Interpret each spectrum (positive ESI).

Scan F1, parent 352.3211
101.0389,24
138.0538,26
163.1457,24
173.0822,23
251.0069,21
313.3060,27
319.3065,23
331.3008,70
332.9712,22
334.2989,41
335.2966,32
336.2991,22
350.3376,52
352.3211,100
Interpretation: Small ions: 101.0389 C8H5+. Formula: undetermined. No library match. Retention 437 s.

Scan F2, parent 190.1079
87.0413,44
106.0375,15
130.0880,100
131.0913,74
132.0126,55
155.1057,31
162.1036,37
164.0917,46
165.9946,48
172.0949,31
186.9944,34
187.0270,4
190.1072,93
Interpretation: Tentative composition C8H16NO4+. Some main peaks are unassigned, so the spectrum may be mixed. Retention 438 s.

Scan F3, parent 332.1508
90.9784,9
95.0897,10
149.0603,100 C9H9O2+
150.0615,20
152.1020,12
187.0841,13
228.1966,9
239.2388,9
285.1382,10
287.1547,11
289.0546,9
293.1490,9
297.2755,9
330.1763,10
Interpretation: Tentative composition C18H22NO5+. Retention 440 s.

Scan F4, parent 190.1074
87.0439,36 C4H7O2+
101.0348,19
130.0861,90 C6H12NO2+ (loss of C2H4O2)
132.0787,28
138.9639,22
149.9271,26
155.1031,19
190.1087,100 C8H16NO4+ precursor
Interpretation: Tentative composition C8H16NO4+. Retention 441 s.

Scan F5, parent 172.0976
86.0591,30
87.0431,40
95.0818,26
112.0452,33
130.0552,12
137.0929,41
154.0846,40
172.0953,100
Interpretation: The ion is C8H14NO3+. A better scan would help confirm this. Retention 441 s.

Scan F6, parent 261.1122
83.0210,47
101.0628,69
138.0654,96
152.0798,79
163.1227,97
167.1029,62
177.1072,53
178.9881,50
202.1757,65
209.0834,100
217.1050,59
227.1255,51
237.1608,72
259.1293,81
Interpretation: Neutral losses: H2S to 227.1255. Formula: undetermined. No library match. Retention 444 s.

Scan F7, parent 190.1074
87.0433,100 C4H7O2+
109.0746,52
130.0862,62 C6H12NO2+ (loss of C2H4O2)
130.1505,40
148.0958,52 C6H14NO3+ (loss of C2H2O)
149.0690,65
160.0873,52
167.9650,77
190.1075,98 C8H16NO4+ precursor
Interpretation: Tentative composition C8H16NO4+. Retention 444 s.

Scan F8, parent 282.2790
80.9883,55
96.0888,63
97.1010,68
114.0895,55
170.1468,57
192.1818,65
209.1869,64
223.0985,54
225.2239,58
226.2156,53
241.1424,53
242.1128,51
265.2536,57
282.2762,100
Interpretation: Neutral losses: NH3 to 265.2536, C4H8 to 226.2156. Small ions: 97.1010 C7H13+. Formula: undetermined. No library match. Retention 444 s.

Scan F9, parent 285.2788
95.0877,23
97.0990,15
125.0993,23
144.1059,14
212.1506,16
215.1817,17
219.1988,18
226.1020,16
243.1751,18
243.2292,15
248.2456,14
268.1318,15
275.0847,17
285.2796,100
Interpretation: Tentative composition C18H37O2+. A better scan would help confirm this. Some main peaks are unassigned, so the spectrum may be mixed. Retention 449 s.

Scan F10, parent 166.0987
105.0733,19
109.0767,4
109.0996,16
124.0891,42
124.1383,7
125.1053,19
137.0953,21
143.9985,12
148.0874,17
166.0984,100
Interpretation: Tentative composition C8H12N3O+. A better scan would help confirm this. Retention 450 s.

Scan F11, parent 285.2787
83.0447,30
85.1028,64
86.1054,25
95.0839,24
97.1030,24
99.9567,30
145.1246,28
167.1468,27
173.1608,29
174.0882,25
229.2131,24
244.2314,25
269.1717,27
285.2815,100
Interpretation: Tentative composition C18H37O2+. Some main peaks are unassigned, so the spectrum may be mixed. Retention 451 s.

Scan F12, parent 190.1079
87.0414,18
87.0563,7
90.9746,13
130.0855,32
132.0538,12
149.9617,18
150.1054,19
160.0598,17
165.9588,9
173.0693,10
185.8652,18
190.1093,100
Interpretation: Tentative composition C8H16NO4+. Retention 451 s.

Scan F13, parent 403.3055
99.1156,8 C7H15+
125.1328,5 C9H17+
137.1326,5 C10H17+
163.0822,6
171.1377,100 C10H19O2+
171.1628,8
172.1391,13
173.1450,6
188.0426,6
254.0938,6
284.1473,5
341.2318,5 C19H33O5+ (loss of C3H10O)
359.2444,5 C19H35O6+ (loss of C3H8)
401.2645,6
Interpretation: C22H43O6+; most likely C22H42O6 as [M+H]+. No structure assigned. Retention 454 s.
Possible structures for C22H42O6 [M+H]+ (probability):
- Triethylene glycol bis(2-ethylhexanoate), CCCCC(CC)C(=O)OCCOCCOCCOC(=O)C(CC)CCCC 15%
- none of these 85%

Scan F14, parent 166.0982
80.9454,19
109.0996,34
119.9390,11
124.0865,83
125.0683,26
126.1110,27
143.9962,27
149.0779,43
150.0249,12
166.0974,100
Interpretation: Tentative composition C8H12N3O+. A better scan would help confirm this. Retention 454 s.

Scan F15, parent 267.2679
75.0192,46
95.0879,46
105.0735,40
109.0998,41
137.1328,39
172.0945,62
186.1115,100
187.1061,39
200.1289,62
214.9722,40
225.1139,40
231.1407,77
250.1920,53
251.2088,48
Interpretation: Tentative composition C18H35O+. A better scan would help confirm this. Some main peaks are unassigned, so the spectrum may be mixed. Retention 460 s.

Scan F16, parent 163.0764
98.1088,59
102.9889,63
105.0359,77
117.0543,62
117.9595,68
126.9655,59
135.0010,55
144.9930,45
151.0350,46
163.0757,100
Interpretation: Tentative composition C10H11O2+. A better scan would help confirm this. Some main peaks are unassigned, so the spectrum may be mixed. Retention 461 s.

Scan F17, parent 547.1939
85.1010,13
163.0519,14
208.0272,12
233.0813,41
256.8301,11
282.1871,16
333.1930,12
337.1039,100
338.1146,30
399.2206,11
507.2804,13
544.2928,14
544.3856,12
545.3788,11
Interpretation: Small ions: 85.1010 C6H13+. Formula candidates: C26H31N2O11+, score 0.08. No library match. Retention 461 s.

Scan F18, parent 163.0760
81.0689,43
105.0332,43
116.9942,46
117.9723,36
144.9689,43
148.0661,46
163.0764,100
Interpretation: Tentative composition C10H11O2+. A better scan would help confirm this. Retention 462 s.

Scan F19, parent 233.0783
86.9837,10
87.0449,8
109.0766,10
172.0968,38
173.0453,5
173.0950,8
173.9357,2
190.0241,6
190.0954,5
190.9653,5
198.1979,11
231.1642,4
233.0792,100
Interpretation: Small ions: 109.0766 C6H9N2+, 87.0449 C4H7O2+. Formula: undetermined. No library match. Retention 469 s.

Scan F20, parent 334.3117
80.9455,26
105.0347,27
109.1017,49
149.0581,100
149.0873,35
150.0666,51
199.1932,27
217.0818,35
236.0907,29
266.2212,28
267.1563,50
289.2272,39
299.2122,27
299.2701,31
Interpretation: Small ions: 109.1017 C8H13+. Formula: undetermined. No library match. Retention 472 s.

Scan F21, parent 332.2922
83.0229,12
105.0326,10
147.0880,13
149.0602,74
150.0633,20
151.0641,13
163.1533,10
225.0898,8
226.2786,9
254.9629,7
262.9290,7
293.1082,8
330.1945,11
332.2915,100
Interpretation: Tentative composition C20H39NNaO+. This ion alone may not settle the call. Some main peaks are unassigned, so the spectrum may be mixed. Retention 477 s.

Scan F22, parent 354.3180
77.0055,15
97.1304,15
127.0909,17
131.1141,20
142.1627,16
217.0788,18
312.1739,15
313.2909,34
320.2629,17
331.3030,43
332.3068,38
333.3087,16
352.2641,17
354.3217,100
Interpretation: Formula: undetermined. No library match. Retention 477 s.

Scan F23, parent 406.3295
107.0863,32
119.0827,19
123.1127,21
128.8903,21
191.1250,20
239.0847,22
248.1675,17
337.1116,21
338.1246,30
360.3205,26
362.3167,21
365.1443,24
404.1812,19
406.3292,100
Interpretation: The ion is C23H45NNaO3+. This ion alone may not settle the call. Some main peaks are unassigned, so the spectrum may be mixed. Retention 477 s.

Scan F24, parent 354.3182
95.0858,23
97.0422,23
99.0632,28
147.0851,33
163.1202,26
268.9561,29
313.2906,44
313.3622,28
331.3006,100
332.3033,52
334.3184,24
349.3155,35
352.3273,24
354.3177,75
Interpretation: Small ions: 95.0858 C7H11+. Formula: undetermined. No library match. Retention 479 s.

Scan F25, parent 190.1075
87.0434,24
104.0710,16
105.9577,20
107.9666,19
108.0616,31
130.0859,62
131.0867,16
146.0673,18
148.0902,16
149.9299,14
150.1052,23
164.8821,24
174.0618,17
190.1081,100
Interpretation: Tentative composition C8H16NO4+. Retention 479 s.

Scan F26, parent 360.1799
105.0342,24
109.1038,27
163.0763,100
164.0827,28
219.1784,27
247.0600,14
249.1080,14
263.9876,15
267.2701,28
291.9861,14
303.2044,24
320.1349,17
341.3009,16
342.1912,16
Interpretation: Tentative composition C20H26NO5+. A better scan would help confirm this. Some main peaks are unassigned, so the spectrum may be mixed. Retention 480 s.

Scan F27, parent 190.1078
87.0442,51 C4H7O2+
111.9739,17
122.0737,21
130.0855,45 C6H12NO2+ (loss of C2H4O2)
131.0937,13
149.0817,10 C6H13O4+ (loss of C2H3N)
150.1176,7
155.1058,11
164.0231,13
190.1062,100 C8H16NO4+ precursor
Interpretation: Tentative composition C8H16NO4+. Retention 481 s.

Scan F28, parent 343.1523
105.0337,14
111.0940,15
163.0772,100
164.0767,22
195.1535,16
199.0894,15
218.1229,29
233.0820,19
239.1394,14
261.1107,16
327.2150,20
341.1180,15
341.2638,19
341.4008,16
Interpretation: Tentative composition C20H23O5+. A better scan would help confirm this. Some main peaks are unassigned, so the spectrum may be mixed. Retention 483 s.

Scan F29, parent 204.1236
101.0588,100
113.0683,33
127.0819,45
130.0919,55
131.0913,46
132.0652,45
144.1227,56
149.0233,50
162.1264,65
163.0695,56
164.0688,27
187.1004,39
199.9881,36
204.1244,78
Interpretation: Tentative composition C9H18NO4+. Retention 483 s.

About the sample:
Organism: Homo sapiens
Acquired on: maXis (Bruker Daltonics maXis series)
Preparation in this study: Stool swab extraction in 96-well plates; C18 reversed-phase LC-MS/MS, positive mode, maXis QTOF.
Material: human stool
Dataset: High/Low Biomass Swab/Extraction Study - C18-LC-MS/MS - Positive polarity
